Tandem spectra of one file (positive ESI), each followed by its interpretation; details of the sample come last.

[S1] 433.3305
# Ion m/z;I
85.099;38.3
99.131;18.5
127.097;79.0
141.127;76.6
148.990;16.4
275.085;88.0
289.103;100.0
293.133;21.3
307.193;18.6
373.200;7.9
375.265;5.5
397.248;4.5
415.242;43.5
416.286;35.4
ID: Best ion formula, uncertain: C27H45O4+. This scan alone may not settle the call. Some main peaks are unassigned, so the spectrum may be mixed. Observed at 890 s.

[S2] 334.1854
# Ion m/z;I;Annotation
95.085;30.9;C7H11+
97.064;82.8;C6H9O+
99.044;73.7;C5H7O2+
101.059;55.1;C5H9O2+
109.065;50.1;C7H9O+
111.080;35.2;C7H11O+
113.060;44.3;C6H9O2+
115.075;40.1;C6H11O2+
123.080;30.5;C8H11O+
131.070;32.4;C6H11O3+
169.085;55.1;C9H13O3+
215.128;100.0;C11H19O4+
316.191;36.2;
316.226;25.1;
ID: Best ion formula, uncertain: C15H28NO7+. The call may need more than this one scan. (p = 0.81). Observed at 891 s.

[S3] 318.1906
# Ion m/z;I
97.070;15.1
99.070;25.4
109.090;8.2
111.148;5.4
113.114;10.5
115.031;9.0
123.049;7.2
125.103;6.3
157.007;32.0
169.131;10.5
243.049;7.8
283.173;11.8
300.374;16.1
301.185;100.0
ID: Ion formula C15H28NO6+; adduct and structure open. This scan alone may not settle the call. Some main peaks are unassigned, so the spectrum may be mixed. Observed at 895 s.

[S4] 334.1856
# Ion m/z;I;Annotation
97.064;100.0;C6H9O+
99.044;57.6;C5H7O2+
101.059;43.3;C5H9O2+
109.064;25.1;C7H9O+
113.060;58.2;C6H9O2+
115.075;42.6;C6H11O2+
123.080;41.6;C8H11O+
131.070;50.3;C6H11O3+
149.059;24.9;
152.035;27.2;
169.086;41.9;C9H13O3+
215.128;87.5;C11H19O4+
316.189;47.0;
316.230;33.4;
ID: Best ion formula, uncertain: C15H28NO7+. The call may need more than this one scan. (p = 0.81). Observed at 904 s.

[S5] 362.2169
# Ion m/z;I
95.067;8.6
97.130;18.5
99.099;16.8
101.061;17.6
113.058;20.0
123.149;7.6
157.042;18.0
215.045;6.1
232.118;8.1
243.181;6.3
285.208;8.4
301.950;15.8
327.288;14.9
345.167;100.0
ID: Ion formula C17H32NO7+; adduct and structure open. This scan alone may not settle the call. Observed at 907 s.

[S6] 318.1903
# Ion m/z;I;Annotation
95.085;6.7;C7H11+
97.064;47.1;C6H9O+
99.044;100.0;C5H7O2+
101.059;17.3;C5H9O2+
109.064;6.2;C7H9O+
109.101;5.5;C8H13+
113.059;12.1;C6H9O2+
115.075;34.3;C6H11O2+
123.080;6.9;C8H11O+
125.059;6.0;C7H9O2+
141.091;7.6;C8H13O2+
157.086;46.9;C8H13O3+
169.086;6.5;C9H13O3+
318.190;5.8;precursor
ID: C15H28NO6+; most likely C15H24O6 as [M+NH4]+. No structure assigned. (p = 0.88). Observed at 913 s.
Possible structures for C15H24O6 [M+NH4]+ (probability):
- CC=COC1C(C2COC(C)(C)O2)OC2OC(C)(C)OC21: 11%
- other: 89%

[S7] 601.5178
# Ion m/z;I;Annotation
93.070;12.3;C7H9+
95.085;45.5;C7H11+
97.101;15.3;C7H13+
107.085;11.3;C8H11+
109.101;30.5;C8H13+
121.101;21.9;C9H13+
123.117;18.7;C9H15+
135.117;21.7;C10H15+
137.132;8.7;C10H17+
149.132;12.9;C11H17+
163.148;8.1;C12H19+
263.237;16.6;C18H31O+
265.252;19.9;C18H33O+
601.518;100.0;precursor
ID: C39H69O4+; most likely C39H70O5 as [M+H-H2O]+. No structure assigned. (p = 0.84). Observed at 918 s.

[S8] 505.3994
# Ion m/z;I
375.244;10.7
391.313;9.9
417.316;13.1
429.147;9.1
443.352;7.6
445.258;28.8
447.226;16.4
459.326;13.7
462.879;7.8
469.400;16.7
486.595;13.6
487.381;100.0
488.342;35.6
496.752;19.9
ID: Best ion formula, uncertain: C30H53N2O4+. This scan alone may not settle the call. Observed at 920 s.

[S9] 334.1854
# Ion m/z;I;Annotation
97.064;100.0;C6H9O+
99.044;68.6;C5H7O2+
101.060;57.0;C5H9O2+
109.065;33.4;C7H9O+
113.060;63.3;C6H9O2+
115.075;63.4;C6H11O2+
131.070;50.8;C6H11O3+
141.091;24.4;C8H13O2+
157.085;33.5;C8H13O3+
169.085;47.3;C9H13O3+
215.128;62.1;C11H19O4+
297.275;23.9;
316.182;39.3;
316.228;28.1;
ID: Best ion formula, uncertain: C15H28NO7+. The call may need more than this one scan. (p = 0.81). Observed at 922 s.

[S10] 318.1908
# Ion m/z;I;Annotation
95.085;7.0;C7H11+
97.064;44.2;C6H9O+
99.044;100.0;C5H7O2+
101.059;14.1;C5H9O2+
109.065;5.7;C7H9O+
109.101;6.0;C8H13+
111.080;6.1;C7H11O+
113.059;10.6;C6H9O2+
115.075;37.0;C6H11O2+
123.080;8.0;C8H11O+
125.060;5.5;C7H9O2+
141.091;7.0;C8H13O2+
157.086;38.6;C8H13O3+
169.086;6.8;C9H13O3+
ID: C15H28NO6+; most likely C15H24O6 as [M+NH4]+. No structure assigned. (p = 0.87). Observed at 926 s.
Possible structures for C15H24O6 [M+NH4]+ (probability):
- CC=COC1C(C2COC(C)(C)O2)OC2OC(C)(C)OC21: 11%
- other: 89%

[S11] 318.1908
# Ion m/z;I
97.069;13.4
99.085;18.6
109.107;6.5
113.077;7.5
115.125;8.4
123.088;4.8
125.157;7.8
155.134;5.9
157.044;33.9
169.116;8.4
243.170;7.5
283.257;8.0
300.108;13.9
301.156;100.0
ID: Ion formula C15H28NO6+; adduct and structure open. This scan alone may not settle the call. Some main peaks are unassigned, so the spectrum may be mixed. Observed at 927 s.

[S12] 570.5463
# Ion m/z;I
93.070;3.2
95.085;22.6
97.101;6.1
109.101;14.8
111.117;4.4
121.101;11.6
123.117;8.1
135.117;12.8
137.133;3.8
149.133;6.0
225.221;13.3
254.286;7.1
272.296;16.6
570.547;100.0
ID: Small ions: 149.133 C11H17+, 137.133 C10H17+, 135.117 C10H15+, 123.117 C9H15+, 121.101 C9H13+, 111.117 C8H15+, 109.101 C8H13+, 97.101 C7H13+, 95.085 C7H11+, 93.070 C7H9+. No formula scored well. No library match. Observed at 930 s.

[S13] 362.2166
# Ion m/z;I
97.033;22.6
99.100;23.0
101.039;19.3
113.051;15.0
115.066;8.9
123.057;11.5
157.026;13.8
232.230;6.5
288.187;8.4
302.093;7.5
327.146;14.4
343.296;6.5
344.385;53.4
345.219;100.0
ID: Ion formula C17H32NO7+; adduct and structure open. This scan alone may not settle the call. Observed at 933 s.

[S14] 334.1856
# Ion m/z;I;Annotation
91.055;26.8;C7H7+
97.065;97.9;C6H9O+
99.043;36.0;C5H7O2+
101.059;43.9;C5H9O2+
109.065;29.7;C7H9O+
111.045;22.9;C6H7O2+
113.060;57.7;C6H9O2+
115.075;58.4;C6H11O2+
123.080;30.5;C8H11O+
131.069;46.2;C6H11O3+
169.086;44.1;C9H13O3+
215.128;100.0;C11H19O4+
316.196;28.0;
316.217;25.1;
ID: Best ion formula, uncertain: C15H28NO7+. The call may need more than this one scan. (p = 0.80). Observed at 933 s.

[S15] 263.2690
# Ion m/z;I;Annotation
104.992;8.7;
132.138;100.0;C7H18NO+
245.117;3.1;
245.153;5.8;
245.226;3.0;
ID: Best ion formula, uncertain: C14H35N2O2+. (p = 0.74). Observed at 935 s.

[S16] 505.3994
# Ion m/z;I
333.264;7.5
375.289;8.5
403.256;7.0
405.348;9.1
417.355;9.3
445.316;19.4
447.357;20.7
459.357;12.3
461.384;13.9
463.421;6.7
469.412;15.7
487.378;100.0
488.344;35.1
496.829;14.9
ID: Best ion formula, uncertain: C30H53N2O4+. This scan alone may not settle the call. Observed at 942 s.

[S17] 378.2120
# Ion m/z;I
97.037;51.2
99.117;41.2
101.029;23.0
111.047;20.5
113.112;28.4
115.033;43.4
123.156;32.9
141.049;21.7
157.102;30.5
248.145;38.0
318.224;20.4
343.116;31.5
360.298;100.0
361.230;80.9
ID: Small ions: 99.117 C7H15+. No formula scored well. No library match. Observed at 944 s.

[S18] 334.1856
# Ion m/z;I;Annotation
97.065;100.0;C6H9O+
99.044;48.1;C5H7O2+
101.059;77.7;C5H9O2+
109.065;36.9;C7H9O+
111.079;24.5;C7H11O+
113.059;47.3;C6H9O2+
115.075;51.8;C6H11O2+
131.070;51.4;C6H11O3+
137.096;27.5;C9H13O+
157.085;50.3;C8H13O3+
169.086;44.1;C9H13O3+
214.007;25.4;
215.128;62.5;C11H19O4+
316.186;29.6;
ID: Best ion formula, uncertain: C15H28NO7+. The call may need more than this one scan. (p = 0.81). Observed at 944 s.

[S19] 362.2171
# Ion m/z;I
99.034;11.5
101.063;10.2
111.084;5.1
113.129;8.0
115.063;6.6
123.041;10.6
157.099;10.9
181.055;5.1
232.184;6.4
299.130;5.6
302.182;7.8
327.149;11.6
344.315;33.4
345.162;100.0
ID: Ion formula C17H32NO7+; adduct and structure open. This scan alone may not settle the call. Observed at 946 s.

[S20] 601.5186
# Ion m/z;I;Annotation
93.070;16.8;C7H9+
95.085;37.9;C7H11+
97.101;11.4;C7H13+
107.085;13.9;C8H11+
109.101;24.6;C8H13+
121.101;19.3;C9H13+
123.117;13.6;C9H15+
133.101;6.5;C10H13+
135.117;15.7;C10H15+
137.133;7.6;C10H17+
149.132;7.9;C11H17+
163.148;14.0;C12H19+
239.237;7.2;C16H31O+
601.518;100.0;precursor
ID: C39H69O4+; most likely C39H70O5 as [M+H-H2O]+. No structure assigned. (p = 0.82). Observed at 948 s.

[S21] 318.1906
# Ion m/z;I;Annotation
95.085;6.2;C7H11+
97.064;46.9;C6H9O+
99.044;100.0;C5H7O2+
101.059;12.8;C5H9O2+
109.064;5.1;C7H9O+
111.080;5.6;C7H11O+
113.060;10.7;C6H9O2+
115.075;35.2;C6H11O2+
123.080;6.5;C8H11O+
127.075;4.8;C7H11O2+
137.096;5.5;C9H13O+
141.091;6.5;C8H13O2+
157.086;38.2;C8H13O3+
169.086;4.9;C9H13O3+
ID: C15H28NO6+; most likely C15H24O6 as [M+NH4]+. No structure assigned. (p = 0.88). Observed at 950 s.
Possible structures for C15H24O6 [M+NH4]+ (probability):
- CC=COC1C(C2COC(C)(C)O2)OC2OC(C)(C)OC21: 11%
- other: 89%

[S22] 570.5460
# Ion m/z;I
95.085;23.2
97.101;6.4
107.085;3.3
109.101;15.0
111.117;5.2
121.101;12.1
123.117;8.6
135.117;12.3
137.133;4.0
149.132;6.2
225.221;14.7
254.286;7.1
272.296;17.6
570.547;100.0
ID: Small ions: 149.132 C11H17+, 137.133 C10H17+, 135.117 C10H15+, 123.117 C9H15+, 121.101 C9H13+, 111.117 C8H15+, 109.101 C8H13+, 107.085 C8H11+, 97.101 C7H13+, 95.085 C7H11+. No formula scored well. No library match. Observed at 953 s.

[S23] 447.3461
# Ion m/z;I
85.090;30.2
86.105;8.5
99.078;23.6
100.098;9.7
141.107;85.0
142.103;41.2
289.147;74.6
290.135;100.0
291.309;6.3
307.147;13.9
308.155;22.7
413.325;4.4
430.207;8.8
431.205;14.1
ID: Best ion formula, uncertain: C28H47O4+. This scan alone may not settle the call. Some main peaks are unassigned, so the spectrum may be mixed. Observed at 954 s.

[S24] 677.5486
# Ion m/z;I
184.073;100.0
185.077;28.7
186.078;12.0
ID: Best ion formula, uncertain: C37H76N2O6P+. The selected precursor is its M+2 isotope peak. (p = 0.63). Observed at 957 s.

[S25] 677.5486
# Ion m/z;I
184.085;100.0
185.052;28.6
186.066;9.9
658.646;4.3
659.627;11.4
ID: Best ion formula, uncertain: C37H76N2O6P+. The selected precursor is its M+2 isotope peak. (p = 0.71). Observed at 957 s.

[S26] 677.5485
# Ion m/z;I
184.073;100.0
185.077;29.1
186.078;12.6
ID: Best ion formula, uncertain: C37H76N2O6P+. The selected precursor is its M+2 isotope peak. (p = 0.64). Observed at 966 s.

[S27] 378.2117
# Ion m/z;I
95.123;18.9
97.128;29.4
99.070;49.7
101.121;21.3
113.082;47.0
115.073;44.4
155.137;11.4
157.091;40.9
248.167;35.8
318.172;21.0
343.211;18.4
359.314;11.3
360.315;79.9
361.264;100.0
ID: Best ion formula, uncertain: C17H32NO8+. This scan alone may not settle the call. Observed at 968 s.

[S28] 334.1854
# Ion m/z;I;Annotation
95.085;23.5;C7H11+
97.064;100.0;C6H9O+
99.044;60.3;C5H7O2+
101.060;64.2;C5H9O2+
109.064;21.2;C7H9O+
113.059;43.9;C6H9O2+
115.075;71.4;C6H11O2+
123.080;26.5;C8H11O+
125.059;22.4;C7H9O2+
131.070;41.5;C6H11O3+
157.087;25.4;
169.086;59.7;C9H13O3+
215.128;75.8;C11H19O4+
316.190;27.3;
ID: Best ion formula, uncertain: C15H28NO7+. The call may need more than this one scan. (p = 0.82). Observed at 972 s.

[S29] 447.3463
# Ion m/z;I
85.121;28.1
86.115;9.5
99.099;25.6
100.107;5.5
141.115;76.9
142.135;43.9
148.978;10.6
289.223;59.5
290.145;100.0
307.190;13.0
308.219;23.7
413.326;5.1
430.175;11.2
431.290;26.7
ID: Best ion formula, uncertain: C28H47O4+. This scan alone may not settle the call. Some main peaks are unassigned, so the spectrum may be mixed. Observed at 975 s.

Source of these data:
Instrument: LTQ Velos ETD
Sample metadata: method: LC-MS/MS lipidomics positive mode; run type: pooled QC
Data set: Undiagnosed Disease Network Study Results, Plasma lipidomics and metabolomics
